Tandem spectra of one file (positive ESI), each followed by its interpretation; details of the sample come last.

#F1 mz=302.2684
302.2715 10 C17H36NO3+ (precursor)
285.2621 5
284.2567 21 C17H34NO2+ (H2O lost)
268.2527 3
267.2558 18
266.2477 100 C17H32NO+ (2 H2O lost)
265.2274 5
265.1492 3
250.2300 4
248.2338 3
246.2210 3
237.2506 8
237.2267 3
236.2350 18
201.2061 3
96.0882 5
84.0793 4
83.0894 6
Result: Composition C17H36NO3+; not identified further. A better scan would help confirm this. Estimated probability 0.90. RT = 4.7 min.
Candidates for C17H35NO3 [M+H]+, with the chance of each: 0.12 2-dodecyl-5-(hydroxymethyl)pyrrolidine-3,4-diol, CCCCCCCCCCCCC1NC(CO)C(O)C1O; 0.07 2-(hydroxymethyl)-6-undecylpiperidine-3,4-diol, CCCCCCCCCCCC1CC(O)C(O)C(CO)N1; 0.06 2-(1-hydroxytridecyl)pyrrolidine-3,4-diol, CCCCCCCCCCCCC(O)C1NCC(O)C1O; 0.75 something else

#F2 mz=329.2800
329.2809 100 C18H37N2O3+ (precursor)
315.1835 1
311.2531 1
311.2253 1
287.1599 1
283.2772 6
267.2757 1
266.2490 19 C17H32NO+ (CH5NO2 lost)
266.2142 1
214.0494 1
209.1927 1
183.1725 1
147.1108 4
130.0824 2
129.1011 3
126.1137 1
84.0809 8 C5H10N+
Result: Composition C18H37N2O3+; not identified further. A better scan would help confirm this. Estimated probability 0.96. RT = 4.7 min.
Candidates for C18H36N2O3 [M+H]+, with the chance of each: 0.15 Lauroyl Lysine, CCCCCCCCCCCC(=O)NCCCCC(N)C(=O)O; 0.09 Lys-C12:0, CCCCCCCCCCCC(=O)NC(CCCCN)C(=O)O; 0.76 something else

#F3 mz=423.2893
423.2917 53 C20H43N2O5S+ (precursor)
387.2346 2
382.2376 1
369.0105 1
365.1400 2
343.2379 2
326.1835 2
290.1128 2
279.1104 2
255.1720 2
241.2337 15
240.2329 100 C15H30NO+ (C5H13NO4S lost)
239.0673 2
219.1766 2
155.0662 2
137.0644 3
99.9849 2
80.9505 2
Result: [M+H]+ of C20H42N2O5S; a weak lead is CCCCCCCCCCCC(=O)NCCC[N+](C)(C)CC(O)CS(=O)(=O)[O-] or something close to it. Estimated probability 0.66. RT = 4.7 min.
Candidates for C20H42N2O5S [M+H]+, with the chance of each: 0.66 CCCCCCCCCCCC(=O)NCCC[N+](C)(C)CC(O)CS(=O)(=O)[O-]; 0.34 something else

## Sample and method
Organism or sample type: Homo sapiens
Instrument: maXis
Preparation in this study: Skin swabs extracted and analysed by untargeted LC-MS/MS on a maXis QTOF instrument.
Sample: clinical group: psoriasis; material: skin swab
Dataset: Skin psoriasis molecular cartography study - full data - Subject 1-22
